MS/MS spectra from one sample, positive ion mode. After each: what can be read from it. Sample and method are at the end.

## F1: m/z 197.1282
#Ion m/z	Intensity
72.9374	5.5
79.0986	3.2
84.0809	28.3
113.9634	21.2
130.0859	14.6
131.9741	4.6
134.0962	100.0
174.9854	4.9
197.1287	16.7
Likely alpha-Amino-1H-pyrrole-1-hexanoic acid, NC(CCCCn1cccc1)C(=O)O (C10H16N2O2, [M+H]+). Confidence 0.71. tR 1.4 min.
Chance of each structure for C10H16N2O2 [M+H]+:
  alpha-Amino-1H-pyrrole-1-hexanoic acid, NC(CCCCn1cccc1)C(=O)O: 0.71
  something else: 0.29
Peak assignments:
  84.0809 C5H10N+
  130.0859 C6H12NO2+ (loss of C4H5N)
  134.0962 C9H12N+ (loss of CH5NO2)
  197.1287 precursor

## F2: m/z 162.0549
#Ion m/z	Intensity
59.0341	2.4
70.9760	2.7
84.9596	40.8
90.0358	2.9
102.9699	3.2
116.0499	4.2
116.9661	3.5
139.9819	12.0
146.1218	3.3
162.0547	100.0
Composition C9H8NO2+; not identified further. This scan alone may not settle the call. tR 1.5 min.

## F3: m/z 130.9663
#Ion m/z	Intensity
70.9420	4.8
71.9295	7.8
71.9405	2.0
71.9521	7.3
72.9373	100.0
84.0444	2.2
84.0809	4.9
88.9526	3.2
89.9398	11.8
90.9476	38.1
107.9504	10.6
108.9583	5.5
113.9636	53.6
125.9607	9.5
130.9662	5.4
Likely inorganic or metal-containing ion. Confidence 0.80. tR 1.1 min.

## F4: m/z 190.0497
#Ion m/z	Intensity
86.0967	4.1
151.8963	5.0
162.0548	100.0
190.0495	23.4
Ion C10H8NO3+, likely [M+H]+ of C10H7NO3; structure open. Confidence 0.87. tR 1.7 min.
Chance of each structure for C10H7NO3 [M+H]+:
  Kynurenic acid, O=C(O)c1cc(=O)c2ccccc2[nH]1: 0.41
  (8-hydroxyquinolin-2-yl) formate, O=COc1ccc2cccc(O)c2n1: 0.07
  4-acetyl-1,3-benzoxazole-2-carbaldehyde, CC(=O)c1cccc2oc(C=O)nc12: 0.03
  something else: 0.49
Peak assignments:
  162.0548 C9H8NO2+ (loss of CO)
  190.0495 precursor

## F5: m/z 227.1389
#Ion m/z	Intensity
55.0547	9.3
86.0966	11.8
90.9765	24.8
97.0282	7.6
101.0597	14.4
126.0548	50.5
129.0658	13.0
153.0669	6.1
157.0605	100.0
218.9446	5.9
Tentatively pentobarbital, CCCC(C)C1(CC)C(=O)NC(=O)NC1=O (C11H18N2O3, [M+H]+). Confidence 0.60. tR 1.9 min.
Chance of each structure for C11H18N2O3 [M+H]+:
  pentobarbital, CCCC(C)C1(CC)C(=O)NC(=O)NC1=O: 0.60
  Amobarbital, CCC1(CCC(C)C)C(=O)N=C(O)NC1=O: 0.14
  5-ethyl-5-pentan-3-yl-1,3-diazinane-2,4,6-trione, CCC(CC)C1(CC)C(=O)NC(=O)NC1=O: 0.08
  something else: 0.18
Peak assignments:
  55.0547 C4H7+
  86.0966 C5H12N+
  97.0282 C5H5O2+
  101.0597 C5H9O2+
  126.0548 C6H8NO2+
  129.0658 C5H9N2O2+ (loss of C6H10O)
  157.0605 C6H9N2O3+ (loss of C5H10)

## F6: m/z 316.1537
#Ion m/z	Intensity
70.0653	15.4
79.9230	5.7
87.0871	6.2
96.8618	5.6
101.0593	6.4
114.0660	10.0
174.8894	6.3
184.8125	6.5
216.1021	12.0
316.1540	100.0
Best ion formula, uncertain: C18H22NO4+. tR 1.3 min.

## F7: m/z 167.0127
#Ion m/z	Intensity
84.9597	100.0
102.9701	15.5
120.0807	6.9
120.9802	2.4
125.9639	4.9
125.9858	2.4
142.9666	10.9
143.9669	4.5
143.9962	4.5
Reads as calcium adduct ion (CaC5H7N2O2+). Confidence 0.86. tR 1.4 min.

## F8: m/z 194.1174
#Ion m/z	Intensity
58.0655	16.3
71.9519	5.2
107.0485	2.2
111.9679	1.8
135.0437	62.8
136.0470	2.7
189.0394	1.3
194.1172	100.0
Tentatively (4-carboxyphenyl)methyl-trimethylazanium, C[N+](C)(C)Cc1ccc(C(=O)O)cc1 (C11H16NO2, [M]+). Confidence 0.58. tR 1.4 min.
Chance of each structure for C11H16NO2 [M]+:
  (4-carboxyphenyl)methyl-trimethylazanium, C[N+](C)(C)Cc1ccc(C(=O)O)cc1: 0.58
  (3-carboxyphenyl)methyl-trimethylazanium, C[N+](C)(C)Cc1cccc(C(=O)O)c1: 0.06
  something else: 0.36
Peak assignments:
  58.0655 C3H8N+
  135.0437 C8H7O2+ (loss of C3H9N)
  194.1172 precursor

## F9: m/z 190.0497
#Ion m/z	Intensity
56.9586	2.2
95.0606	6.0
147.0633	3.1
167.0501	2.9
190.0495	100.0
Composition C10H8NO3+; not identified further. This scan alone may not settle the call. tR 1.1 min.

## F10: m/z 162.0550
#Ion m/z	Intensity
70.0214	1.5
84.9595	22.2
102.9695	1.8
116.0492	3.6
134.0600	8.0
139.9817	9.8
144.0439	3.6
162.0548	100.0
Best ion formula, uncertain: C9H8NO2+. tR 1.8 min.

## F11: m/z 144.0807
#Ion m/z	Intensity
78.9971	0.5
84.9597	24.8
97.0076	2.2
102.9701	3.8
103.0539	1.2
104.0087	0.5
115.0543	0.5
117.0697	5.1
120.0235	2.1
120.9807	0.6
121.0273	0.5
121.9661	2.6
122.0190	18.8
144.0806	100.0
Likely inorganic or metal-containing ion. This scan alone may not settle the call. Confidence 0.78. tR 1.4 min.

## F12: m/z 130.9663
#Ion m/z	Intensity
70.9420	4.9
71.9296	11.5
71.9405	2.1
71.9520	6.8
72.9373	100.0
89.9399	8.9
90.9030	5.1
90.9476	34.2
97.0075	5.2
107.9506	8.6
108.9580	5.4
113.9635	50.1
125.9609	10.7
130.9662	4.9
Likely inorganic or metal-containing ion. Confidence 0.80. tR 1.8 min.

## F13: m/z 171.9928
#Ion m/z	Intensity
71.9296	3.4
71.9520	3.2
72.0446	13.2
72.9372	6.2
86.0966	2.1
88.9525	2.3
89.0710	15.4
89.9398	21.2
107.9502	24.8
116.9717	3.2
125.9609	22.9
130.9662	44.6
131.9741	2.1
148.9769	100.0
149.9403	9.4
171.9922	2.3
Likely inorganic or metal-containing ion. Confidence 0.80. tR 1.8 min.

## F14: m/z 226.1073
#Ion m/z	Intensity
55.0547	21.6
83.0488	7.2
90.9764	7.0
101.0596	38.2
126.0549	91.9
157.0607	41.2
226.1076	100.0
Best ion formula, uncertain: C11H16NO4+. Confidence 0.63. tR 1.7 min.
Chance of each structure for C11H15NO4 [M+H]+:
  5-(3-hydroxy-2-methyl-4-oxo-1-pyridinyl)pentanoic acid, Cc1c(O)c(=O)ccn1CCCCC(=O)O: 0.35
  something else: 0.65
Peak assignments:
  55.0547 C4H7+
  83.0488 C5H7O+
  101.0596 C5H9O2+
  126.0549 C6H8NO2+
  226.1076 precursor

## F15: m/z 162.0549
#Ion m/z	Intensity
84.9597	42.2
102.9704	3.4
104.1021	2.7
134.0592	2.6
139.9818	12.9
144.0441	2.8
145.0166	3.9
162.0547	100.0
Best ion formula, uncertain: C9H8NO2+. tR 1.1 min.

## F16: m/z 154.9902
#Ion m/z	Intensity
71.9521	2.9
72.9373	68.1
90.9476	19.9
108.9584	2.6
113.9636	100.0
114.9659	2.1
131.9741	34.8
Likely inorganic or metal-containing ion. Confidence 0.80. tR 1.9 min.

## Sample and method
Organism: Rattus
Acquired on: Q Exactive
Preparation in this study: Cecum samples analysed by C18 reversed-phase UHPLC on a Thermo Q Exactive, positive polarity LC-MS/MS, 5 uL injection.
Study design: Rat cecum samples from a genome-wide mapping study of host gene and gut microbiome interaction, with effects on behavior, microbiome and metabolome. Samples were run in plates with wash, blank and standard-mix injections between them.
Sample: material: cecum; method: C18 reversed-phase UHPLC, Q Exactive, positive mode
Project: SEED - Rat Cecum
Keywords: SEED, CMI, rat, cecum
Repository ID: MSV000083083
